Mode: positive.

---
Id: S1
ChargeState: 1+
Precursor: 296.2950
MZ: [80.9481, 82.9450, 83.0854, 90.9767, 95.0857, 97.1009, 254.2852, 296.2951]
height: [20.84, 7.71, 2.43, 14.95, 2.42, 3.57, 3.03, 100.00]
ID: Ion formula probably C19H38NO+. The call may need more than this one scan. RT 610 s.

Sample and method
Instrument: Q Exactive
Study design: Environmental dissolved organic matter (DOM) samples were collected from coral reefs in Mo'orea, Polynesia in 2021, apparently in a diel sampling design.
Run type: blank
Dataset: Moorea2021 Diel PearlJam Recharge
